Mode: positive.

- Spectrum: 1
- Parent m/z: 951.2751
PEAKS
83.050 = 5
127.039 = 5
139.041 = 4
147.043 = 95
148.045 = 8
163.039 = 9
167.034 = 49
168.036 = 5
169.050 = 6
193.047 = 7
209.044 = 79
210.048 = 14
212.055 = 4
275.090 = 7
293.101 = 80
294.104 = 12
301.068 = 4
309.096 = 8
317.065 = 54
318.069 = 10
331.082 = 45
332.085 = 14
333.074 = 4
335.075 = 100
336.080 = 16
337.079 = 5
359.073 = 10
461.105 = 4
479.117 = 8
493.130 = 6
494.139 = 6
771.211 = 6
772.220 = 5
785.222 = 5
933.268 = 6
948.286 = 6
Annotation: Likely formula C43H50O24 ([M+H]+, ion C43H51O24+). Class: Flavonoids. Retention 294 s.
Peak assignments: 83.050 = C5H7O+ | 127.039 = C6H7O3+ | 147.043 = C9H7O2+ | 163.039 = C9H7O3+ | 167.034 = C8H7O4+ | 169.050 = C8H9O4+ | 209.044 = C10H9O5+ | 275.090 = C15H15O5+ | 293.101 = C15H17O6+ | 301.068 = C16H13O6+ | 309.096 = C15H17O7+ | 317.065 = C16H13O7+ | 331.082 = C17H15O7+ | 333.074 = C20H13O5+ | 335.075 = C16H15O8+ | 479.117 = C22H23O12+ | 771.211 = C37H39O18+ | 785.222 = C38H41O18+ | 933.268 = C43H49O23+ (loss of H2O)

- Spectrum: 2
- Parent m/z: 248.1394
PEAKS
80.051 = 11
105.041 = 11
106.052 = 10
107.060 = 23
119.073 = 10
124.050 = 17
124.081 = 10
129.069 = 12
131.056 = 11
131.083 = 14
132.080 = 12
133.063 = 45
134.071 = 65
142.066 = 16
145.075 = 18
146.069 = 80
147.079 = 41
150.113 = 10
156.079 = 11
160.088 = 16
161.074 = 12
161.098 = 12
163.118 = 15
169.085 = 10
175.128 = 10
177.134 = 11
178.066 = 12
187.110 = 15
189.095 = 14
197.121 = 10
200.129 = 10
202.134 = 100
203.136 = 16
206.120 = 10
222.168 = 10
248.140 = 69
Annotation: Likely formula C13H17N3O2 ([M+H]+, ion C13H18N3O2+). Retention 294 s.
Peak assignments: 107.060 = C6H7N2+ | 119.073 = C8H9N+• | 124.050 = C5H6N3O+ | 129.069 = C10H9+ | 132.080 = C9H10N+ | 133.063 = C7H7N3+• | 134.071 = C7H8N3+ | 142.066 = C10H8N+ | 145.075 = C9H9N2+ | 147.079 = C8H9N3+• | 156.079 = C11H10N+ (loss of C2H8N2O2) | 160.088 = C11H12O+• | 169.085 = C7H11N3O2+• | 187.110 = C11H13N3+• | 202.134 = C12H16N3+ (loss of CH2O2) | 248.140 = C13H18N3O2+ precursor

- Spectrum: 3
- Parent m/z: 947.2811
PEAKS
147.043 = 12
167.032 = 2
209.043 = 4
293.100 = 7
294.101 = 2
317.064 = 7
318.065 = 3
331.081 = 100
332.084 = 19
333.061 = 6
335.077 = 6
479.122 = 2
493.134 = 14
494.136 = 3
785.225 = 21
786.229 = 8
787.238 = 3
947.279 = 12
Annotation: Tentatively Malvidin-3-(p-coumaroyl)-rutinoside-5-glucoside, COc1cc(-c2[o+]c3cc(O)cc(OC4OC(CO)C(O)C(O)C4O)c3cc2OC2OC(COC3OC(C)C(OC(=O)C=Cc4ccc(O)cc4)C(O)C3O)C(O)C(O)C2O)cc(OC)c1O or a related isomer (C44H51O23, [M]+). Retention 295 s.
Peak assignments: 147.043 = C9H7O2+ | 293.100 = C15H17O6+ | 317.064 = C16H13O7+ | 331.081 = C17H15O7+ | 333.061 = C16H13O8+ | 335.077 = C16H15O8+ | 493.134 = C23H25O12+ | 785.225 = C38H41O18+ | 947.279 = C44H51O23+ precursor
Candidates for C44H51O23 [M]+, with the chance of each: Malvidin-3-(p-coumaroyl)-rutinoside-5-glucoside, COc1cc(-c2[o+]c3cc(O)cc(OC4OC(CO)C(O)C(O)C4O)c3cc2OC2OC(COC3OC(C)C(OC(=O)C=Cc4ccc(O)cc4)C(O)C3O)C(O)C(O)C2O)cc(OC)c1O (0.51) | COc1cc(-c2[o+]c3cc(O)cc(OC4OC(CO)C(O)C(O)C4O)c3cc2OC2OC(COC3OC(C)C(O)C(O)C3O)C(O)C(OC(=O)C=Cc3ccc(O)cc3)C2O)cc(OC)c1O (0.04) | none of these (0.45)

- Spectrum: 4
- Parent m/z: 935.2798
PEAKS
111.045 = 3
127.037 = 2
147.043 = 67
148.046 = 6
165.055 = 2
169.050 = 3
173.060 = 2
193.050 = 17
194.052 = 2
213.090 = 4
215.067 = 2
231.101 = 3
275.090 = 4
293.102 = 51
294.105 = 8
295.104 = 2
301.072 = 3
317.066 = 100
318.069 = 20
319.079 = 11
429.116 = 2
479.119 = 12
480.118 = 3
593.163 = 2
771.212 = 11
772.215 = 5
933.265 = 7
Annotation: Best ion formula, uncertain: C43H51O23+. Retention 297 s.
Peak assignments: 147.043 = C9H7O2+ | 193.050 = C10H9O4+ | 213.090 = C14H13O2+ | 275.090 = C15H15O5+ | 293.102 = C15H17O6+ | 317.066 = C16H13O7+ | 319.079 = C16H15O7+ | 479.119 = C22H23O12+

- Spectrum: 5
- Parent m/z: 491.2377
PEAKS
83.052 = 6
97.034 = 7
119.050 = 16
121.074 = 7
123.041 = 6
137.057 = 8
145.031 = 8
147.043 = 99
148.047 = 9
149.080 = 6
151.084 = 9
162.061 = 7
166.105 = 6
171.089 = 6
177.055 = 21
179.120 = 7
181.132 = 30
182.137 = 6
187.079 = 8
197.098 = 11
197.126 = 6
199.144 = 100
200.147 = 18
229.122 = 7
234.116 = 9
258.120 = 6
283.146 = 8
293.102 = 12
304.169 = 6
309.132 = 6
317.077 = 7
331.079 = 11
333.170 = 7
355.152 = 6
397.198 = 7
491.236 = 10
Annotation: Best ion formula, uncertain: C25H35N2O8+. Retention 300 s.
Peak assignments: 119.050 = C8H7O+ | 147.043 = C9H7O2+ | 149.080 = C6H13O4+ | 177.055 = C10H9O3+ | 181.132 = C10H17N2O+ | 199.144 = C10H19N2O2+ | 229.122 = C15H17O2+ | 283.146 = C22H19+ | 293.102 = C15H17O6+ | 309.132 = C16H21O6+ | 317.077 = C15H13N2O6+ | 331.079 = C17H15O7+ | 333.170 = C19H25O5+ | 491.236 = C25H35N2O8+ precursor

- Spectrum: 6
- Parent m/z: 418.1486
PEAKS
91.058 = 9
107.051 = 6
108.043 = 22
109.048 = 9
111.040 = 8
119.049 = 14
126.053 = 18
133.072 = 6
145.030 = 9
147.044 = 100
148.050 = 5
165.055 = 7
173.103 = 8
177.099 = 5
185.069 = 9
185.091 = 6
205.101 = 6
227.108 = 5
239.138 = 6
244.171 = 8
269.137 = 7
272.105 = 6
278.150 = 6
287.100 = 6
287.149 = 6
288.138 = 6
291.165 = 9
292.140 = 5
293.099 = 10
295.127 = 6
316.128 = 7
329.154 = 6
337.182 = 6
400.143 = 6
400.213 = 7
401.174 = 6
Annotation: Best ion formula, uncertain: C21H24NO8+. Retention 301 s.
Peak assignments: 119.049 = C8H7O+ | 147.044 = C9H7O2+ | 165.055 = C9H9O3+ | 205.101 = C16H13+ | 227.108 = C15H15O2+ | 272.105 = C19H14NO+ | 288.138 = C20H18NO+ | 293.099 = C15H17O6+

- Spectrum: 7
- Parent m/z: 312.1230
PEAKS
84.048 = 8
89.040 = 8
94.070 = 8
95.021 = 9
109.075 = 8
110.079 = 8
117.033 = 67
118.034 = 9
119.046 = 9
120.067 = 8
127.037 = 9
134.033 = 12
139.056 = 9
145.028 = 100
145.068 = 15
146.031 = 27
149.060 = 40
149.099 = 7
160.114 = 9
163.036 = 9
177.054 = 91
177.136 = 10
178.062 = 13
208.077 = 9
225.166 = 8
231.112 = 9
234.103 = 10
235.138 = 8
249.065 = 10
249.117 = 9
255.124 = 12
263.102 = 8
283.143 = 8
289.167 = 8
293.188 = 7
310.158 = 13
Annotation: The ion is C18H18NO4+. Retention 302 s.
Peak assignments: 117.033 = C8H5O+ | 145.028 = C9H5O2+ | 149.060 = C9H9O2+ | 177.054 = C10H9O3+ | 178.062 = C10H10O3+• | 208.077 = C14H10NO+ | 234.103 = C17H14O+• | 255.124 = C16H17NO2+•
Candidates for C18H19NO5 [M+H-H2O]+, with the chance of each: N-trans-Feruloyloctopamine, COc1cc(C=CC(=O)NCC(O)c2ccc(O)cc2)ccc1O (0.30) | none of these (0.70)

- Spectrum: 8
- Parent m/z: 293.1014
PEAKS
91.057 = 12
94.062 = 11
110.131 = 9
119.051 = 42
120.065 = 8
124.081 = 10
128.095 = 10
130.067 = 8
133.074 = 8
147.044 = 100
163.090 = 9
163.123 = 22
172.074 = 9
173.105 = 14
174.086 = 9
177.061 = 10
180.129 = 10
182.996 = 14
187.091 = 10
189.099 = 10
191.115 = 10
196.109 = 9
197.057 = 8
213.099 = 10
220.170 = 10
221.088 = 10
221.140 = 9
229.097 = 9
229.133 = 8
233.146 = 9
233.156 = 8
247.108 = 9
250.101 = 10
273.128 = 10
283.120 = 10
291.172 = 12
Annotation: Best ion formula, uncertain: C15H17O6+. Some main peaks are unassigned, so the spectrum may be mixed. Retention 302 s.

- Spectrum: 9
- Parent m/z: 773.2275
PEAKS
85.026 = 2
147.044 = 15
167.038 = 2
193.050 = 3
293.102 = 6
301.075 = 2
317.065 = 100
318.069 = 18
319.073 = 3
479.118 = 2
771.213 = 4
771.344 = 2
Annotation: Best ion formula, uncertain: C37H41O18+. Retention 307 s.
Peak assignments: 147.044 = C9H7O2+ | 293.102 = C15H17O6+ | 317.065 = C16H13O7+

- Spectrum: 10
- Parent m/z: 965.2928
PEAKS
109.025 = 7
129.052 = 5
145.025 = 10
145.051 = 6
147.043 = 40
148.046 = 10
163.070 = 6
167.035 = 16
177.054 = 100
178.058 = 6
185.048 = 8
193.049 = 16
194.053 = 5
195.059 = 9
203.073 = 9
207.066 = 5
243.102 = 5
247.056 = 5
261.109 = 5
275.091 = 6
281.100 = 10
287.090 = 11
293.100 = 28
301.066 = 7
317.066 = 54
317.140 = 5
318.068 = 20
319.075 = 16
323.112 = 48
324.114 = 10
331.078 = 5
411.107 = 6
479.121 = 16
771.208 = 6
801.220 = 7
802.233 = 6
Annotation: Likely formula C44H52O24 ([M+H]+, ion C44H53O24+). Retention 308 s.
Peak assignments: 147.043 = C9H7O2+ | 177.054 = C10H9O3+ | 193.049 = C10H9O4+ | 207.066 = C11H11O4+ | 243.102 = C15H15O3+ | 275.091 = C15H15O5+ | 281.100 = C14H17O6+ | 287.090 = C16H15O5+ | 293.100 = C15H17O6+ | 317.066 = C16H13O7+ | 317.140 = C18H21O5+ | 323.112 = C16H19O7+ | 331.078 = C17H15O7+ | 411.107 = C22H19O8+ | 771.208 = C37H39O18+ | 801.220 = C38H41O19+

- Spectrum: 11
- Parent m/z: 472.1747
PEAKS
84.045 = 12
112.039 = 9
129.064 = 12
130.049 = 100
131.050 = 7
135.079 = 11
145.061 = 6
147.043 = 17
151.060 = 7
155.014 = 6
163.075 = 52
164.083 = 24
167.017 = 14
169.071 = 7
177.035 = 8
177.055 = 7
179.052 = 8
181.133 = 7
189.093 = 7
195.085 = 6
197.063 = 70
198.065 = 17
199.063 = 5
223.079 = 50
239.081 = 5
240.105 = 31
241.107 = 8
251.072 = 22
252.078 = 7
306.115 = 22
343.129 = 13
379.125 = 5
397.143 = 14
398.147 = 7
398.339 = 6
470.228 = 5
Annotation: Tentatively CC(C)(C)c1cc(O)c(SCC(NC(=O)CCC(N)C(=O)O)C(=O)NCC(=O)O)cc1O or a related isomer (C20H29N3O8S, [M+H]+). Retention 316 s.
Peak assignments: 84.045 = C4H6NO+ | 112.039 = C5H6NO2+ | 130.049 = C5H8NO3+ | 135.079 = C9H11O+ | 145.061 = C5H9N2O3+ | 151.060 = C5H11O5+ | 163.075 = C10H11O2+ | 164.083 = C10H12O2+• | 167.017 = C8H7O2S+ | 169.071 = C5H13O6+ | 177.055 = C10H9O3+ | 179.052 = C10H11OS+ | 181.133 = C10H17N2O+ | 197.063 = C10H13O2S+ | 199.063 = C6H15O5S+ | 223.079 = C12H15O2S+ | 239.081 = C14H11N2O2+ | 240.105 = C12H18NO2S+ | 251.072 = C13H15O3S+ | 306.115 = C16H20NO3S+ | 397.143 = C18H25N2O6S+ (loss of C2H5NO2)
Candidates for C20H29N3O8S [M+H]+, with the chance of each: CC(C)(C)c1cc(O)c(SCC(NC(=O)CCC(N)C(=O)O)C(=O)NCC(=O)O)cc1O (0.12) | none of these (0.88)

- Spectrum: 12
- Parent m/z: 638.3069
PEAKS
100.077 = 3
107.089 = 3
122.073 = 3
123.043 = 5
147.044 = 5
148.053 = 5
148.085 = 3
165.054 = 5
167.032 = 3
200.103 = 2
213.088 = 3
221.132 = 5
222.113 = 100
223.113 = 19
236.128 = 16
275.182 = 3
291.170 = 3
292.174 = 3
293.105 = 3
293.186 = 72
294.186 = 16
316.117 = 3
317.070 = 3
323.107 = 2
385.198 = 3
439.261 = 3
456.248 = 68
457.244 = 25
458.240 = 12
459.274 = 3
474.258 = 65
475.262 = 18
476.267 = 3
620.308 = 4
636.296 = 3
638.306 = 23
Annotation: [M+H]+ of C34H43N3O9; best candidate, uncertain: O=C(CCc1ccc(O)c(O)c1)NCCCCN(CCCNC(=O)CCc1ccc(O)c(O)c1)C(=O)CCc1ccc(O)c(O)c1. Retention 317 s.
Peak assignments: 123.043 = C7H7O2+ | 147.044 = C9H7O2+ | 165.054 = C9H9O3+ | 221.132 = C17H17+ | 222.113 = C12H16NO3+ | 236.128 = C13H18NO3+ | 293.186 = C16H25N2O3+ | 456.248 = C25H34N3O5+ | 457.244 = C23H37O9+ | 474.258 = C25H36N3O6+ | 638.306 = C34H44N3O9+ precursor
Candidates for C34H43N3O9 [M+H]+, with the chance of each: O=C(CCc1ccc(O)c(O)c1)NCCCCN(CCCNC(=O)CCc1ccc(O)c(O)c1)C(=O)CCc1ccc(O)c(O)c1 (0.58) | none of these (0.42)

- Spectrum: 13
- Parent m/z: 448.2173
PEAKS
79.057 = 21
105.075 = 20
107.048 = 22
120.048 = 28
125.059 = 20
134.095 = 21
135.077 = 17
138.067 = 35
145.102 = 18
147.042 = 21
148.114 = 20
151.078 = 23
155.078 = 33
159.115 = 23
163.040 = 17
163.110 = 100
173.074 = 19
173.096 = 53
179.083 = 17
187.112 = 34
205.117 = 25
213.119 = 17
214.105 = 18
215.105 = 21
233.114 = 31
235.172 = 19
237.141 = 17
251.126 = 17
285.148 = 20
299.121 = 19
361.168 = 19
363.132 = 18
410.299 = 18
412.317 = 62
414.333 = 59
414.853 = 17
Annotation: Best ion formula, uncertain: C20H34NO10+. Some main peaks are unassigned, so the spectrum may be mixed. Retention 320 s.

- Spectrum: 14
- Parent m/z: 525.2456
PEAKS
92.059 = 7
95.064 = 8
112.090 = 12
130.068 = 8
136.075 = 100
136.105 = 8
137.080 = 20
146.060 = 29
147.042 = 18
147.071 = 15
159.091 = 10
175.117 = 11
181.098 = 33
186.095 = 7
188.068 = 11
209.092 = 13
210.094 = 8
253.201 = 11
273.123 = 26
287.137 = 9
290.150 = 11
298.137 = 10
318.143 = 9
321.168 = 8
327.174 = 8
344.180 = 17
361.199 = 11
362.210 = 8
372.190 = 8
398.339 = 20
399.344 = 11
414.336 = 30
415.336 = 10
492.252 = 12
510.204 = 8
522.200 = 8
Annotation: Best ion formula, uncertain: C26H33N6O6+. Retention 322 s.
Peak assignments: 136.075 = C8H10NO+ | 146.060 = C9H8NO+ | 159.091 = C10H11N2+ | 181.098 = C9H13N2O2+ | 209.092 = C10H13N2O3+ | 253.201 = C13H25N4O+ | 273.123 = C15H17N2O3+ | 287.137 = C16H19N2O3+ | 290.150 = C15H20N3O3+ | 344.180 = C15H26N3O6+ | 372.190 = C20H26N3O4+

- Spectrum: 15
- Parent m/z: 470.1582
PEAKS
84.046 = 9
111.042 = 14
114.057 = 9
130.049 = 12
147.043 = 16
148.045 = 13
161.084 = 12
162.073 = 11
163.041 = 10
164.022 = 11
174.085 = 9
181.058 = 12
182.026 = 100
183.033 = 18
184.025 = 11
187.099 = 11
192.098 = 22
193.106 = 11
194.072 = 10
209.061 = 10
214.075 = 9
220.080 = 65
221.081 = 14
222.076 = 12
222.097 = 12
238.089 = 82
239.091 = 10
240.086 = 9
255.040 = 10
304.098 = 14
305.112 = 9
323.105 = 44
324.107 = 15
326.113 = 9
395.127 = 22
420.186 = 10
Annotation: Likely formula C20H27N3O8S ([M+H]+, ion C20H28N3O8S+). This scan alone may not settle the call. Retention 330 s.
Peak assignments: 111.042 = C4H5N3O+• | 130.049 = C5H8NO3+ | 161.084 = C10H11NO+• | 164.022 = C7H4N2O3+• | 182.026 = C8H8NO2S+ | 183.033 = C5H11O5S+ | 184.025 = C7H6NO5+ | 187.099 = C12H13NO+• | 192.098 = C6H14N3O4+ | 193.106 = C8H17O5+ | 194.072 = C12H8N3+ | 214.075 = C6H16NO5S+ | 222.076 = C11H12NO4+ | 222.097 = C8H16NO6+ | 238.089 = C12H16NO2S+ | 240.086 = C11H14NO5+ | 255.040 = C13H7N2O4+ | 323.105 = C15H19N2O4S+ | 326.113 = C17H16N3O4+ | 395.127 = C18H23N2O6S+ (loss of C2H5NO2)

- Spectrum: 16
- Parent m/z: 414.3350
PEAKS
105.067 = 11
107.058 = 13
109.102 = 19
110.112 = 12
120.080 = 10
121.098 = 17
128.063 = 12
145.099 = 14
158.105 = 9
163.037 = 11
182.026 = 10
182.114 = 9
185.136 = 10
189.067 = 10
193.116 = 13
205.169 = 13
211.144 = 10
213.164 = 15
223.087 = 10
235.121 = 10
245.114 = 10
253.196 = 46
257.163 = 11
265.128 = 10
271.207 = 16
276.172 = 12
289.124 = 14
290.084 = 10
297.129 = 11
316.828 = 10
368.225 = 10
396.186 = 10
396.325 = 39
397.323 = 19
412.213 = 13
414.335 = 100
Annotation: Best ion formula, uncertain: C27H44NO2+. Retention 333 s.

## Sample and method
Organism or sample type: Solanum tuberosum
Instrument: maXis Impact
Strain: Purple Majesty
Material: potato tuber
Flesh color: Purple
Treatment: Chips
Method: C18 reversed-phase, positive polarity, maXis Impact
Dataset: Potato Metabolites - C18-LC-MS/MS - Positive Polarity
Accession: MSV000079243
